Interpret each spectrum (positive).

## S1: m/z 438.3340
W (0-5%): 98.946	381.265	257.127	100.993	116.973	379.229	240.152	80.957	116.995	201.168	284.070	283.263	197.204	199.133	285.258	424.247
M (5-30%): 380.293 [C19H43NO4P+]	240.125
S (30-100%): 98.984 [H4O4P+]	239.141	379.293 [C20H44O4P+]
Interpretation: Tentative composition C22H49NO5P+. Eluted at 7.9 min.
Structure candidates for C22H45O5P [M+NH4]+, most likely first: didecoxyphosphoryl acetate, CCCCCCCCCCOP(=O)(OCCCCCCCCCC)OC(C)=O: 46%; not listed: 54%

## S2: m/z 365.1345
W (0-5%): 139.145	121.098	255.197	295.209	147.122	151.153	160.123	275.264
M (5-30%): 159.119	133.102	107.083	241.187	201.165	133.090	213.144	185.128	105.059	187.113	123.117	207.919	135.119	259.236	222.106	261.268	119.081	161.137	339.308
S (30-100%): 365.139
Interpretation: Ion formula C20H22NaO5+; adduct and structure open. This ion alone may not settle the call. Eluted at 8.0 min.

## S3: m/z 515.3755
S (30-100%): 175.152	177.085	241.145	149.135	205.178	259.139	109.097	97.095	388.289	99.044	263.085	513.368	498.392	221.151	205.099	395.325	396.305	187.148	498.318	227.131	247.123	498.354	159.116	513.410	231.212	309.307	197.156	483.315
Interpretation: Tentative composition C32H51O5+. A better scan would help confirm this. Much of the strong signal is not assigned to this ion. Eluted at 8.0 min.

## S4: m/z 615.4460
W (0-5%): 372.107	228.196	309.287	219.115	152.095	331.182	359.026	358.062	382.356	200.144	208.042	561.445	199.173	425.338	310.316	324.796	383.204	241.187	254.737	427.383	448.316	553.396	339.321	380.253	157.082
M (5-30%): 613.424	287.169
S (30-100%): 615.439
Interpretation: Tentative composition C32H64NaO9+. This ion alone may not settle the call. Eluted at 8.2 min.

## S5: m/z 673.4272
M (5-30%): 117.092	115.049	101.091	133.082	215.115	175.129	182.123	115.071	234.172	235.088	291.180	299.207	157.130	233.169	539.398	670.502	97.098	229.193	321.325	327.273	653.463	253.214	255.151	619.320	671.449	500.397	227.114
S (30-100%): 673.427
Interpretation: Ion formula C34H66KO10+; adduct and structure open. This ion alone may not settle the call. Eluted at 8.3 min.

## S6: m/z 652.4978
W (0-5%): 649.496	593.459 [C32H65O9+]	255.244	173.140	254.145	371.099	304.216	376.211	591.420	225.188	635.479	256.191	649.371	314.306	403.192	199.195	309.241	311.281	443.327	201.170
M (5-30%): 228.201	199.170 [C12H23O2+]	172.138	337.108	171.075
S (30-100%): 227.199 [C14H27O2+]	171.137 [C10H19O2+]	652.503 [C34H70NO10+ precursor]
Interpretation: [M+NH4]+ of C34H66O10; a weak lead is CCCCCCCCCCCC(=O)OCCOCCOCCOCCOCCOCCOCCOC(=O)CCCCCCC or something close to it. Eluted at 8.3 min.
Structure candidates for C34H66O10 [M+NH4]+, most likely first: CCCCCCCCCCCC(=O)OCCOCCOCCOCCOCCOCCOCCOC(=O)CCCCCCC: 64%; not listed: 36%

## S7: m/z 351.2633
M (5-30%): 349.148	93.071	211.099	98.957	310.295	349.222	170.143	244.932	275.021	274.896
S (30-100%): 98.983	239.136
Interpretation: Ion formula C18H40O4P+; adduct and structure open. A better scan would help confirm this. Much of the strong signal is not assigned to this ion. Eluted at 8.3 min.

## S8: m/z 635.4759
W (0-5%): 123.045 [C7H7O2+]	259.170 [C17H23O2+]	271.146 [C21H19+]	133.078	303.256 [C17H35O4+]	615.566	311.294 [C20H39O2+]	359.279 [C20H39O5+]	312.285	311.267
M (5-30%): 172.140	303.231 [C20H31O2+]	199.168 [C12H23O2+]	216.165	229.208	255.251	189.113 [C9H17O4+]	208.140	289.188	97.066 [C6H9O+]	215.160	239.148 [C10H23O6+]	380.288	245.037	354.287
S (30-100%): 171.137 [C10H19O2+]	227.202 [C14H27O2+]	228.204
Interpretation: [M+H]+ of C34H66O10; a weak lead is CCCCCCCCCCCC(=O)OCCOCCOCCOCCOCCOCCOCCOC(=O)CCCCCCC or something close to it. Eluted at 8.3 min.
Structure candidates for C34H66O10 [M+H]+, most likely first: CCCCCCCCCCCC(=O)OCCOCCOCCOCCOCCOCCOCCOC(=O)CCCCCCC: 64%; not listed: 36%

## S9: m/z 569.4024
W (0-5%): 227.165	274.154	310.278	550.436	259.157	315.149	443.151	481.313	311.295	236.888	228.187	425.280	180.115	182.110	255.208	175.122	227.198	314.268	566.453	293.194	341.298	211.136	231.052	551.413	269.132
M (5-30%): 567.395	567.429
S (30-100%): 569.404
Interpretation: Ion formula C30H58NaO8+; adduct and structure open. This ion alone may not settle the call. Eluted at 8.4 min.

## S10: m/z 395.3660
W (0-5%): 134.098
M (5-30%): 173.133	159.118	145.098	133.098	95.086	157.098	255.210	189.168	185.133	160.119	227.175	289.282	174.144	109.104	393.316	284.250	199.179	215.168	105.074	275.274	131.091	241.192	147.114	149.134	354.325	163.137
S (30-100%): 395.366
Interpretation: Tentative composition C29H47+. Eluted at 8.4 min.

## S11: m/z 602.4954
W (0-5%): 255.230 [C16H31O2+]	282.284	228.207	255.197	238.168	282.253
M (5-30%): 227.203	198.182	254.245 [C16H32NO+]	420.336 [C22H46NO6+]
S (30-100%): 226.215 [C14H28NO+]	602.495 [C34H68NO7+ precursor]
Interpretation: C34H68NO7+; most likely C34H67NO7 as [M+H]+. No structure assigned. Class: Fatty Acyls. Eluted at 8.6 min.
Structure candidates for C34H67NO7 [M+H]+, most likely first: CCCCCCCCCCCC(=O)NCCOCCOCCOCCOCCOC(=O)CCCCCCCCCCC (in silico): 10%; not listed: 90%

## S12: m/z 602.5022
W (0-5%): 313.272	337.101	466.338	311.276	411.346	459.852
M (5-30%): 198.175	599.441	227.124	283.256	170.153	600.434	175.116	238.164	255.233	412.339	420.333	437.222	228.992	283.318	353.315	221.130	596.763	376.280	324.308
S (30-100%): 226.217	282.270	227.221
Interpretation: Ion formula C34H68NO7+; adduct and structure open. A better scan would help confirm this. Eluted at 8.6 min.

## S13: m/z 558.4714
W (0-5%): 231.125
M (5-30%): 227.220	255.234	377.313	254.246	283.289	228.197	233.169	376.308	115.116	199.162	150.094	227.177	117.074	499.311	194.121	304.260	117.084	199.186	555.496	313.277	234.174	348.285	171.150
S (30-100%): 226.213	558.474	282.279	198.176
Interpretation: Tentative composition C32H64NO6+. Eluted at 8.6 min.

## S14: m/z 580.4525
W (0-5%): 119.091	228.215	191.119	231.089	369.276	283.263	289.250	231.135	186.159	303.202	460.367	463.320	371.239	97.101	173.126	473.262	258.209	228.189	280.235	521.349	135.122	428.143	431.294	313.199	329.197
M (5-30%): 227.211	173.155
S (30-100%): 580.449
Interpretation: Tentative composition C32H63NNaO6+. This ion alone may not settle the call. Eluted at 8.6 min.

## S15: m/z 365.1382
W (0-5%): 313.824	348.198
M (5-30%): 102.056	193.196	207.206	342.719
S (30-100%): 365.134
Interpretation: Tentative composition C20H22NaO5+. This ion alone may not settle the call. Eluted at 8.7 min.

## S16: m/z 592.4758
W (0-5%): 590.428	115.115	575.445	292.185	228.212	233.183	175.082	256.206	234.187	431.339	573.739	257.230	369.261	590.521
M (5-30%): 199.170 [C12H23O2+]	227.203 [C14H27O2+]	172.142	117.090 [C6H13O2+]	175.130	256.242	171.095	227.172	253.218 [C16H29O2+]	173.158	173.136
S (30-100%): 171.138 [C10H19O2+]	255.228	592.473 [C32H66NO8+ precursor]
Interpretation: C32H66NO8+; most likely C32H62O8 as [M+NH4]+. No structure assigned. A better scan would help confirm this. Eluted at 8.8 min.
Structure candidates for C32H62O8 [M+NH4]+, most likely first: CCCCCCCCCCCCCC(=O)OCCOCCOCCOCCOCCOC(=O)CCCCCCC (in silico): 16%; CCCCCCCCCCCC(=O)OCCOCCOCCOCCOCCOC(=O)CCCCCCCCC: 3%; not listed: 81%

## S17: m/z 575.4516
W (0-5%): 573.425	319.184	228.154	171.067	199.126	96.085	98.982	397.280	87.033	303.221	161.115	211.082	321.231	573.238	228.185	200.161	79.052	183.097	201.174
M (5-30%): 199.169 [C12H23O2+]	227.203 [C14H27O2+]	256.230	255.191	172.144	257.256	317.168
S (30-100%): 255.231 [C16H31O2+]	171.136 [C10H19O2+]
Interpretation: Tentative composition C32H63O8+. Eluted at 8.8 min.
Structure candidates for C32H62O8 [M+H]+, most likely first: CCCCCCCCCCCCCC(=O)OCCOCCOCCOCCOCCOC(=O)CCCCCCC (in silico): 16%; not listed: 84%

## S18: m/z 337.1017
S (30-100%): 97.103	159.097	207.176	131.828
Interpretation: Tentative composition C18H18NaO5+. This ion alone may not settle the call. Eluted at 8.9 min.

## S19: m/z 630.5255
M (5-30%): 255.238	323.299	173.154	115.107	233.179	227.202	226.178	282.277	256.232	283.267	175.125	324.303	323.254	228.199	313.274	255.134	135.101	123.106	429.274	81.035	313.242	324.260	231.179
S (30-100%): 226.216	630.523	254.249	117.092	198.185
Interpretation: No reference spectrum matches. No formula scored well. Fragments with one fitting formula: 135.101 C6H15O3+, 81.035 C5H5O+. Eluted at 9.0 min.

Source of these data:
Species: Homo sapiens
Instrument: maXis
Treatment: decomposition of donor body outdoors
Material: skin swab
Extract: 80% methanol
Method: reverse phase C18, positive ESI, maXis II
Clinical group: deceased
Study: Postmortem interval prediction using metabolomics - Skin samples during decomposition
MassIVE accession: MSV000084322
